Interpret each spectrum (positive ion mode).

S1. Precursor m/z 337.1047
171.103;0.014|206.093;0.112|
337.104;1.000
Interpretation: Tentative composition C18H18NaO5+. This scan alone may not settle the call. (p = 0.70). tR 0.8 min.
Assigned peaks: 206.093 C12H14O3+•; 337.104 C18H18NaO5+ precursor

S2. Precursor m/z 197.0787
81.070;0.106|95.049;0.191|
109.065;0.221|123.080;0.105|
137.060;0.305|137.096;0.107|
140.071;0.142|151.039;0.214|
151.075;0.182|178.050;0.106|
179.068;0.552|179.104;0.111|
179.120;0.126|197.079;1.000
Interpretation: C8H14NaO4+; most likely C8H14O4 as [M+Na]+. No structure assigned. (p = 0.77). tR 0.7 min.
Assigned peaks: 81.070 C6H9+; 95.049 C6H7O+; 109.065 C7H9O+ (CH5NaO3 lost); 137.060 C8H9O2+ (H5NaO2 lost); 179.068 C8H12NaO3+ (H2O lost); 197.079 C8H14NaO4+ precursor

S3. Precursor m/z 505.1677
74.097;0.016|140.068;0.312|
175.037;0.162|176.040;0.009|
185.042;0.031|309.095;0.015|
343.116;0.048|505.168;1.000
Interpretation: Tentative composition C23H30NaO11+. tR 0.9 min.

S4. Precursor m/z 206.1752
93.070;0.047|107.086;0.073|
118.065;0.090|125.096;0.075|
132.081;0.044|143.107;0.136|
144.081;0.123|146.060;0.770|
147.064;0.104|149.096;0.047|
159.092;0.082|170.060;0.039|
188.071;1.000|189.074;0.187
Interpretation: Tentative composition C10H24NO3+. This scan alone may not settle the call. Some main peaks are unassigned, so the spectrum may be mixed. tR 0.9 min.

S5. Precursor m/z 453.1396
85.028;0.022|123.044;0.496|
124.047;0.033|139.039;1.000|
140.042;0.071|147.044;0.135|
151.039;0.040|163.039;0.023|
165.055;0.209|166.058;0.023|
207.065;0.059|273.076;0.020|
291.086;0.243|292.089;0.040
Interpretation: Tentatively Catechin 7-O-glucopyranoside, OCC1OC(Oc2cc(O)c3c(c2)OC(c2ccc(O)c(O)c2)C(O)C3)C(O)C(O)C1O or a related isomer (C21H24O11, [M+H]+). Likely class: Flavonoids. (p = 0.50). tR 0.7 min.
Chance of each structure for C21H24O11 [M+H]+: Catechin 7-O-glucopyranoside, OCC1OC(Oc2cc(O)c3c(c2)OC(c2ccc(O)c(O)c2)C(O)C3)C(O)C(O)C1O (50%); Catechin-5-O-glucoside, OCC1OC(Oc2cc(O)cc3c2CC(O)C(c2ccc(O)c(O)c2)O3)C(O)C(O)C1O (17%); Catechin 4'-O-glucopyranoside, OCC1OC(Oc2ccc(C3Oc4cc(O)cc(O)c4CC3O)cc2O)C(O)C(O)C1O (7%); Catechin 3'-glucoside, OCC1OC(Oc2cc(C3Oc4cc(O)cc(O)c4CC3O)ccc2O)C(O)C(O)C1O (5%); not listed (21%)
Assigned peaks: 123.044 C7H7O2+; 139.039 C7H7O3+; 147.044 C9H7O2+; 165.055 C9H9O3+; 207.065 C11H11O4+; 291.086 C15H15O6+

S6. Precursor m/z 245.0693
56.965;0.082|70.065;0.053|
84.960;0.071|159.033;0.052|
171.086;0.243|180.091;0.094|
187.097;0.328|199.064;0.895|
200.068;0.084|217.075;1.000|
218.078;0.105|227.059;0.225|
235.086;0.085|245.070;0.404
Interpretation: Likely metal adduct ion. (p = 0.85). tR 0.9 min.

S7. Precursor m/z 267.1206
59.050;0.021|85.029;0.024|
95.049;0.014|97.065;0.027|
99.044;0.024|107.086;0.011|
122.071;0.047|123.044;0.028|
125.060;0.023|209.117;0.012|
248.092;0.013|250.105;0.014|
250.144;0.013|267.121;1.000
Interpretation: C12H20NaO5+; most likely C12H20O5 as [M+Na]+. No structure assigned. This scan alone may not settle the call. (p = 0.75). tR 0.7 min.
Assigned peaks: 59.050 C3H7O+; 85.029 C4H5O2+; 95.049 C6H7O+; 97.065 C6H9O+; 99.044 C5H7O2+; 107.086 C8H11+; 123.044 C7H7O2+; 125.060 C7H9O2+; 209.117 C12H17O3+ (H3NaO2 lost); 267.121 C12H20NaO5+ precursor

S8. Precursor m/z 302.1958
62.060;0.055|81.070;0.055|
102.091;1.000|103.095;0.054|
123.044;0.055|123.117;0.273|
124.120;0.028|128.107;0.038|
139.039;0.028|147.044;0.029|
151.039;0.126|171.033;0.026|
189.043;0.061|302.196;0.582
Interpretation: [M+H]+ of C15H27NO5, probably CC1(C)CC(OC(=O)CCC(=O)O)CC(C)(C)N1CCO. (p = 0.71). tR 0.7 min.
Chance of each structure for C15H27NO5 [M+H]+: CC1(C)CC(OC(=O)CCC(=O)O)CC(C)(C)N1CCO (71%); not listed (29%)
Assigned peaks: 62.060 C2H8NO+; 81.070 C6H9+; 102.091 C5H12NO+; 123.044 C7H7O2+; 123.117 C9H15+; 151.039 C8H7O3+; 302.196 C15H28NO5+ precursor

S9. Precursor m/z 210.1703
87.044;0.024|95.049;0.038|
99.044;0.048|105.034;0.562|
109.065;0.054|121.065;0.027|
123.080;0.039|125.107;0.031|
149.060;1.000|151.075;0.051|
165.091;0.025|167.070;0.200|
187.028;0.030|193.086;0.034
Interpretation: Tentative composition C9H24NO4+. The call may need more than this one scan. Some main peaks are unassigned, so the spectrum may be mixed. tR 0.7 min.

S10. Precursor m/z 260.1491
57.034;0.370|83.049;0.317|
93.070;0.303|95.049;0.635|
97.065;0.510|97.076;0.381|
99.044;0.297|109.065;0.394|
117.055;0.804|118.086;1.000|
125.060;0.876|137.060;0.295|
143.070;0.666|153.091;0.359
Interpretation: Tentative composition C12H22NO5+. (p = 0.83). tR 0.8 min.
Assigned peaks: 57.034 C3H5O+; 83.049 C5H7O+; 93.070 C7H9+; 95.049 C6H7O+; 97.065 C6H9O+; 99.044 C5H7O2+; 109.065 C7H9O+; 117.055 C5H9O3+; 125.060 C7H9O2+; 137.060 C8H9O2+; 143.070 C7H11O3+; 153.091 C9H13O2+

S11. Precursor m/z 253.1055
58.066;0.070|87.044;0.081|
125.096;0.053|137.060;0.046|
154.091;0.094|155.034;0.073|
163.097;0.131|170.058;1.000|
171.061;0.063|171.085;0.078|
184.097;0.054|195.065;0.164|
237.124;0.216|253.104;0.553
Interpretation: Tentative composition C11H18NaO5+. This scan alone may not settle the call. (p = 0.64). tR 0.9 min.
Assigned peaks: 87.044 C4H7O2+; 125.096 C8H13O+; 137.060 C8H9O2+; 155.034 C7H7O4+ (C4H11NaO lost); 163.097 C7H15O4+ (C4H3NaO lost); 170.058 C8H10O4+•; 253.104 C11H18NaO5+ precursor

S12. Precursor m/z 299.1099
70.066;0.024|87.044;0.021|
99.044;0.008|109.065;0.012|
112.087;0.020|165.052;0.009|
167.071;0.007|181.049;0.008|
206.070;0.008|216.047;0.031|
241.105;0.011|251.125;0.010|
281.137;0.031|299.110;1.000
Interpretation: By mass alone: 112.087 C5H10N3+, 109.065 C7H9O+, 99.044 C5H7O2+, 87.044 C4H7O2+, 70.066 C4H8N+. tR 0.8 min.

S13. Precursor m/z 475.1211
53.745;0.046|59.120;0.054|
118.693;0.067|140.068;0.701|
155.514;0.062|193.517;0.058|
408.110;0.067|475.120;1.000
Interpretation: Ion formula C21H24NaO11+; adduct and structure open. Another ion of the same compound would help confirm this. tR 0.8 min.

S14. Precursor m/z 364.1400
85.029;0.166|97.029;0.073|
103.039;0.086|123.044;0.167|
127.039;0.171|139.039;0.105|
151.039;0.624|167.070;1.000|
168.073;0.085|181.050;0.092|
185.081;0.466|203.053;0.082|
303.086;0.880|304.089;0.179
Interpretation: Tentative composition C18H22NO7+. (p = 0.53). tR 0.8 min.
Assigned peaks: 85.029 C4H5O2+; 97.029 C5H5O2+; 103.039 C4H7O3+; 123.044 C7H7O2+; 127.039 C6H7O3+; 139.039 C7H7O3+; 151.039 C8H7O3+; 167.070 C9H11O3+; 181.050 C9H9O4+; 185.081 C9H13O4+; 303.086 C16H15O6+ (C2H7NO lost)

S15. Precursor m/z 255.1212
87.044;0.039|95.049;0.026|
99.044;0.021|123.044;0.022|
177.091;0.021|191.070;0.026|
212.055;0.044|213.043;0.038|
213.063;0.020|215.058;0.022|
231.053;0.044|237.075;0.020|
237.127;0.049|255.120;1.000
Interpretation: By mass alone: 87.044 C4H7O2+. tR 0.7 min.

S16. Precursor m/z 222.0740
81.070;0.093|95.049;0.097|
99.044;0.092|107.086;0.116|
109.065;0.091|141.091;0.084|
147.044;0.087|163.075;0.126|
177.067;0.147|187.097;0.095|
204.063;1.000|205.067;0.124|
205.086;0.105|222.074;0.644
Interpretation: C9H13NNaO4+; most likely C9H13NO4 as [M+Na]+. No structure assigned. This scan alone may not settle the call. (p = 0.73). tR 0.8 min.
Assigned peaks: 81.070 C6H9+; 95.049 C6H7O+; 99.044 C5H7O2+; 107.086 C8H11+; 109.065 C7H9O+; 141.091 C8H13O2+ (CNNaO2 lost); 147.044 C9H7O2+ (H6NNaO2 lost); 204.063 C9H11NNaO3+ (H2O lost); 222.074 C9H13NNaO4+ precursor

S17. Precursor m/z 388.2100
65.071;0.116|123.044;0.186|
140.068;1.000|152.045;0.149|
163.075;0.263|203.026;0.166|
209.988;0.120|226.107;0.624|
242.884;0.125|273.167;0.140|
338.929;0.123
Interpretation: Tentative composition C22H30NO5+. This scan alone may not settle the call. tR 0.8 min.

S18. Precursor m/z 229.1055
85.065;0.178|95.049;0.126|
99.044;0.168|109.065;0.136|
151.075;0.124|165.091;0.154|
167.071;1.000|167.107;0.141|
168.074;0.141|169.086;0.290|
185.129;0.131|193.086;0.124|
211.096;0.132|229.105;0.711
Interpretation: Mass differences fit H2O to 211.096. By mass alone: 109.065 C7H9O+, 99.044 C5H7O2+, 95.049 C6H7O+. tR 0.7 min.

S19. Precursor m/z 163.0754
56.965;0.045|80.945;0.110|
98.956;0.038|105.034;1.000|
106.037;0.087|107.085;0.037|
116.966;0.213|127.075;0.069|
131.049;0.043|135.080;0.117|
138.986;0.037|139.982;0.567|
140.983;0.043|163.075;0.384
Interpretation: C10H11O2+; most likely C10H10O2 as [M+H]+. No structure assigned. (p = 0.73). tR 0.7 min.
Chance of each structure for C10H10O2 [M+H]+: Benzoylacetone, CC(=O)CC(=O)c1ccccc1 (14%); Allyl benzoate, C=CCOC(=O)c1ccccc1 (10%); not listed (76%)
Assigned peaks: 105.034 C7H5O+ (C3H6O lost); 131.049 C9H7O+ (CH4O lost); 135.080 C9H11O+ (CO lost); 163.075 C10H11O2+ precursor

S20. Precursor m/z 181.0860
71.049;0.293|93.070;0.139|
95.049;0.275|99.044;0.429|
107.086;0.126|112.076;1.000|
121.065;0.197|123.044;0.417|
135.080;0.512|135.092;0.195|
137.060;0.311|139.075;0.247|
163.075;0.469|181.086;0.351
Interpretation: C10H13O3+; most likely C10H12O3 as [M+H]+. No structure assigned. This scan alone may not settle the call. (p = 0.85). tR 0.7 min.
Assigned peaks: 71.049 C4H7O+; 93.070 C7H9+ (C3H4O3 lost); 95.049 C6H7O+ (C4H6O2 lost); 99.044 C5H7O2+ (C5H6O lost); 107.086 C8H11+ (C2H2O3 lost); 121.065 C8H9O+ (C2H4O2 lost); 123.044 C7H7O2+ (C3H6O lost); 135.080 C9H11O+ (CH2O2 lost); 137.060 C8H9O2+ (C2H4O lost); 139.075 C8H11O2+ (C2H2O lost); 163.075 C10H11O2+ (H2O lost); 181.086 C10H13O3+ precursor

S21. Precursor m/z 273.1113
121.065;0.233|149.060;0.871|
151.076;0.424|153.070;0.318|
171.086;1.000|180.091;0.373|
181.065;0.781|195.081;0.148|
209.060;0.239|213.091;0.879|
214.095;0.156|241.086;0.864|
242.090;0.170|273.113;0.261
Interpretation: Mass differences fit CH4O to 241.086, C2H4O2 to 213.091. tR 0.9 min.

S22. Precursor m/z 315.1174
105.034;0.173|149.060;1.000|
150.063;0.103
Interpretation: Ranked ion formulas (unconfirmed): C13H19N2O7+ (89% of fragment height). tR 0.8 min.

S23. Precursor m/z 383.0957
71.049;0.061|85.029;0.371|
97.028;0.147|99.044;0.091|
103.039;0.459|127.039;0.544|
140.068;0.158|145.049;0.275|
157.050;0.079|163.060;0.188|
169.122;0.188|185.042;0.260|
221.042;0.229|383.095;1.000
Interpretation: C15H20NaO10+; most likely C15H20O10 as [M+Na]+. No structure assigned. (p = 0.73). tR 0.9 min.
Assigned peaks: 71.049 C4H7O+; 85.029 C4H5O2+; 97.028 C5H5O2+; 99.044 C5H7O2+; 103.039 C4H7O3+; 127.039 C6H7O3+; 145.049 C6H9O4+; 157.050 C7H9O4+; 163.060 C6H11O5+; 169.122 C10H17O2+; 185.042 C6H10NaO5+; 221.042 C9H10NaO5+; 383.095 C15H20NaO10+ precursor

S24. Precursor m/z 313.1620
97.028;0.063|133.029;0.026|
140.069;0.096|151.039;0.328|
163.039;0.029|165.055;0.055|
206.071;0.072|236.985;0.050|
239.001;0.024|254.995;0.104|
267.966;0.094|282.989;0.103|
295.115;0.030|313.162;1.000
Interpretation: Tentative composition C14H26NaO6+. This scan alone may not settle the call. tR 0.8 min.

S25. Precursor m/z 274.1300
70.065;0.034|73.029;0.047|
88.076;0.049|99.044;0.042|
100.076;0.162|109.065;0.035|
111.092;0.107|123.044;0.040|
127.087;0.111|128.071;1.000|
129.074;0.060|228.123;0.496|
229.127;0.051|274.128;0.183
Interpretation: By mass alone: 111.092 C6H11N2+. Ranked ion formulas (unconfirmed): C12H20NO6+ (77% of fragment height). tR 0.8 min.

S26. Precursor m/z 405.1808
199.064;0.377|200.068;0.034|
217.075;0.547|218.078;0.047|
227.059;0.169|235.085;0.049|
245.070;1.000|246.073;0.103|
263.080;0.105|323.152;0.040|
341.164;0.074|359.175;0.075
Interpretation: Ranked ion formulas (unconfirmed): C16H29N4O6S+ (92% of fragment height). tR 0.9 min.

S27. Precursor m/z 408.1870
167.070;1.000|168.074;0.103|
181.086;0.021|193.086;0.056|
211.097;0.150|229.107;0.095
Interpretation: Tentatively COc1cc(CC(O)CO)cc(OC)c1OC1OC(CO)C(O)C(O)C1O or a related isomer (C17H26O10, [M+NH4]+). (p = 0.53). tR 0.8 min.
Chance of each structure for C17H26O10 [M+NH4]+: COc1cc(CC(O)CO)cc(OC)c1OC1OC(CO)C(O)C(O)C1O (53%); Todatriol glucoside, COc1cc(CC(O)COC2OC(CO)C(O)C(O)C2O)cc(O)c1OC (10%); COc1cc(CC(O)COC2OC(CO)C(O)C(O)C2O)cc(OC)c1O (6%); not listed (31%)
Assigned peaks: 167.070 C9H11O3+; 193.086 C11H13O3+; 211.097 C11H15O4+; 229.107 C11H17O5+

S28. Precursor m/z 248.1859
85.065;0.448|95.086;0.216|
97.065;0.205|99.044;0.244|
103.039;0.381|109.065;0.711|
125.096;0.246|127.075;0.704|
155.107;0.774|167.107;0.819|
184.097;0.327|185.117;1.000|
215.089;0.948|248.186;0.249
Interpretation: Tentative composition C12H26NO4+. (p = 0.62). tR 0.7 min.
Assigned peaks: 85.065 C5H9O+; 95.086 C7H11+; 97.065 C6H9O+; 99.044 C5H7O2+; 103.039 C4H7O3+; 109.065 C7H9O+; 125.096 C8H13O+; 127.075 C7H11O2+; 155.107 C9H15O2+ (C3H11NO2 lost); 167.107 C10H15O2+ (C2H11NO2 lost); 185.117 C10H17O3+ (C2H9NO lost); 248.186 C12H26NO4+ precursor

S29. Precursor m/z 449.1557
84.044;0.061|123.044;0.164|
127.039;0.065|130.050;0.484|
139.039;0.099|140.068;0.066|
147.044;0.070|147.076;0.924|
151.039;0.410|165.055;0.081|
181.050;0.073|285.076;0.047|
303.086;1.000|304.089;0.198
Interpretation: C21H25N2O9+; most likely C21H24N2O9 as [M+H]+. No structure assigned. (p = 0.88). tR 0.8 min.
Chance of each structure for C21H24N2O9 [M+H]+: NC(=O)CCC(NCc1c(O)cc(O)c2c1OC(c1ccc(O)c(O)c1)C(O)C2)C(=O)O (in silico) (15%); not listed (85%)
Assigned peaks: 84.044 C4H6NO+; 123.044 C7H7O2+; 127.039 C6H7O3+; 130.050 C5H8NO3+; 139.039 C7H7O3+; 147.044 C9H7O2+; 147.076 C5H11N2O3+; 151.039 C8H7O3+; 165.055 C9H9O3+; 181.050 C9H9O4+; 285.076 C16H13O5+; 303.086 C16H15O6+

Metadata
Source: Homo sapiens
Instrument: Q Exactive
This injection: material: oral cavity swab; method: C18 reverse phase, positive ESI, Q Exactive; time: day 2; extract: ethanol-water (9:1)
Tags: SEED, untargeted metabolomics, fecal
Repository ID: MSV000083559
